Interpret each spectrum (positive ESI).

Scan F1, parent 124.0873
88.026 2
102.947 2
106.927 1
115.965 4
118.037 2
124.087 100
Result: The ion is C6H10N3+. A better scan would help confirm this. Observed at 650 s.

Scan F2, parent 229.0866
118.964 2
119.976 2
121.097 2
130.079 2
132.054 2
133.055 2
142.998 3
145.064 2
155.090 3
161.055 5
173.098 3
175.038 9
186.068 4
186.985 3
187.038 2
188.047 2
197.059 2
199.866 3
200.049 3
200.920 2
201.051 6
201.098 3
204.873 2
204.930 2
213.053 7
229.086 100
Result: Ion formula probably C14H13O3+. Observed at 649 s.

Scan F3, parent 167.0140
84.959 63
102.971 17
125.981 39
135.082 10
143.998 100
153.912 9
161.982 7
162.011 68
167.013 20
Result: Likely manganese adduct ion: MnC6H10NO+. (p = 0.63). Observed at 550 s.

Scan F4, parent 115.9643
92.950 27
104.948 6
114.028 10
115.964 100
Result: Likely inorganic or metal-containing ion. A better scan would help confirm this. (p = 0.78). Observed at 629 s.

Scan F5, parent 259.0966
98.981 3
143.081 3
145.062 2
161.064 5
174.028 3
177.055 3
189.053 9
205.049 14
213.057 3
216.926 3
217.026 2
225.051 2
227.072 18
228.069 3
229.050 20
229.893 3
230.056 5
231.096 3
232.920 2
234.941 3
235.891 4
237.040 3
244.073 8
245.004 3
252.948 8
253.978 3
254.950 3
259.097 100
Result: The ion is C15H15O4+. Observed at 579 s.

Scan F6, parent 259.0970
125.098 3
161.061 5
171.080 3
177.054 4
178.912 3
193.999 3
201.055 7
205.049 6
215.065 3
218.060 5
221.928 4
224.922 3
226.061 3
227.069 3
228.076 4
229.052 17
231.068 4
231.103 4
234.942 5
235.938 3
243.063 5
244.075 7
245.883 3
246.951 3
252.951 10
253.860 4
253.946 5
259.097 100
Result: Ion formula probably C15H15O4+. Observed at 610 s.

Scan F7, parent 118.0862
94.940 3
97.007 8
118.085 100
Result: Ion formula probably C5H12NO2+. A better scan would help confirm this. Observed at 572 s.

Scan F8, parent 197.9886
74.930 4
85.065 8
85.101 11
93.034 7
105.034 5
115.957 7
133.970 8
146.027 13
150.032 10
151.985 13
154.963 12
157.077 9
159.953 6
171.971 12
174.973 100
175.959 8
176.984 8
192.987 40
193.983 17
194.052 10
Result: Likely inorganic or metal-containing ion. A better scan would help confirm this. (p = 0.78). Observed at 565 s.

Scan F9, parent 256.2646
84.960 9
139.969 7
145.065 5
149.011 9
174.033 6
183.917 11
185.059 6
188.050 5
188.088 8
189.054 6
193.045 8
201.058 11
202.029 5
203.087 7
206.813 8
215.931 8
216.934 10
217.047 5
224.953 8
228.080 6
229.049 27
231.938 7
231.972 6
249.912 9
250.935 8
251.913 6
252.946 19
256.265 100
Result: Ion formula probably C16H34NO+. A better scan would help confirm this. Observed at 549 s.

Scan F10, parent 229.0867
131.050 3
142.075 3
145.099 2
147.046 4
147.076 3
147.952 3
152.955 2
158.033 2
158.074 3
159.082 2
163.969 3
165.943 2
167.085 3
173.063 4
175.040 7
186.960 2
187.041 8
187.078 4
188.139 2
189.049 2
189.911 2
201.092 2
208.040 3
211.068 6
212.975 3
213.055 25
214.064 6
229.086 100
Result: Ion formula probably C14H13O3+. (p = 0.85). Observed at 590 s.
Peaks:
131.050 C9H7O+ loss of C5H6O2
159.082 C11H11O+ loss of C3H2O2
167.085 C13H11+ loss of CH2O3
175.040 C10H7O3+ loss of C4H6
201.092 C13H13O2+ loss of CO
213.055 C13H9O3+ loss of CH4
229.086 C14H13O3+ (precursor)
Ranked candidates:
18% Marmesin, CC(C)(O)C1Cc2cc3ccc(=O)oc3cc2O1 as [M+H-H2O]+
7% CC1CC(=O)c2cc3c(cc21)C(=O)CCC3=O as [M+H]+
6% 2-prop-1-en-2-yl-2,3-dihydrofuro[2,3-g]chromen-6-one, C=C(C)C1Cc2cc3oc(=O)ccc3cc2O1 as [M+H]+
69% other

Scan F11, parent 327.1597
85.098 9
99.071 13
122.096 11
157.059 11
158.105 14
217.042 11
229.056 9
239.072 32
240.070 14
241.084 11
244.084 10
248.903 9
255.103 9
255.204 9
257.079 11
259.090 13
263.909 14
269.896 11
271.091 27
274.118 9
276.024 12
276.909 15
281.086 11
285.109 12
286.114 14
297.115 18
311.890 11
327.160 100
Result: Ion formula probably C20H23O4+. Much of the strong signal is not assigned to this ion. Observed at 552 s.

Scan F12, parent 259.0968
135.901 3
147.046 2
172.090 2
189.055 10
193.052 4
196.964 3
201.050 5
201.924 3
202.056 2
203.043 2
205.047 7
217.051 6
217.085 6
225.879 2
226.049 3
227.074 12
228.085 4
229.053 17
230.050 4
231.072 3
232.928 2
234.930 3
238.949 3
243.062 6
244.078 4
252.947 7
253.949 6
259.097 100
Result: The ion is C15H15O4+. Observed at 544 s.

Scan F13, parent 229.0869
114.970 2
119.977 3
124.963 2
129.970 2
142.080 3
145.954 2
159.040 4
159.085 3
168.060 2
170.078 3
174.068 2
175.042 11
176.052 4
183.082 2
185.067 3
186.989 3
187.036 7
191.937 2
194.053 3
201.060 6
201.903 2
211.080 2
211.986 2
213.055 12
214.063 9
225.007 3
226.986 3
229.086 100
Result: Ion formula probably C14H13O3+. Observed at 620 s.

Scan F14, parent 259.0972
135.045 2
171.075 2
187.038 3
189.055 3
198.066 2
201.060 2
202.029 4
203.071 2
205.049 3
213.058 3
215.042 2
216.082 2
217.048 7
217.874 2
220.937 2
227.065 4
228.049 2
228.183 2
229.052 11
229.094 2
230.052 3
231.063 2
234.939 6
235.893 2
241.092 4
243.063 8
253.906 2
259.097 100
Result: The ion is C15H15O4+. Observed at 663 s.

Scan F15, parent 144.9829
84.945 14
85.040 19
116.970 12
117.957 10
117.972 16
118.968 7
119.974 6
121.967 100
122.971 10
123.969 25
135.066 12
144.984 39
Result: Likely inorganic or metal-containing ion. (p = 0.80). Observed at 654 s.

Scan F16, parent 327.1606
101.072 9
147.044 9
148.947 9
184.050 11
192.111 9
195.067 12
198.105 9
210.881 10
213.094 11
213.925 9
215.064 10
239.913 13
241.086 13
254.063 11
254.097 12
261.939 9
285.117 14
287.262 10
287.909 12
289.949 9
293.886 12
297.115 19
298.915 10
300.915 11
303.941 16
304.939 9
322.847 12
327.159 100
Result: The ion is C20H23O4+. A better scan would help confirm this. Observed at 581 s.

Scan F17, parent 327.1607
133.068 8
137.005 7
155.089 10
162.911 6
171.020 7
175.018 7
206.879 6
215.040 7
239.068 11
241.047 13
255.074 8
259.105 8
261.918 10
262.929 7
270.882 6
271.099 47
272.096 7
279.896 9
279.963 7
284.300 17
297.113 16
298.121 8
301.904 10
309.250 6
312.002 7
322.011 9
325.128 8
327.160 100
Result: The ion is C20H23O4+. A better scan would help confirm this. Observed at 614 s.

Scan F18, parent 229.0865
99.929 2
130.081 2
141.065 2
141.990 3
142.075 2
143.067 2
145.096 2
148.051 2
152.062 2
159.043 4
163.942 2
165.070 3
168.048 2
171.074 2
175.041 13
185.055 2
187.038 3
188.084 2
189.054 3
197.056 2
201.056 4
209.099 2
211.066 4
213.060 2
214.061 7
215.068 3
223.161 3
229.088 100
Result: The ion is C14H13O3+. Observed at 548 s.

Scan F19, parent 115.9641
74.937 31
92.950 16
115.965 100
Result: Likely inorganic or metal-containing ion. A better scan would help confirm this. (p = 0.76). Observed at 660 s.

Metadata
Species: Citrus sinensis
Acquired on: maXis 4G
Preparation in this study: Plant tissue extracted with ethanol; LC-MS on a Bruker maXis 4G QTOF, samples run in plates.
Sample: material: Roots; health: Survivor; genotype: rootstock: Swingle; hlb disease rating: 1.5; strain: Hamlin
Dataset: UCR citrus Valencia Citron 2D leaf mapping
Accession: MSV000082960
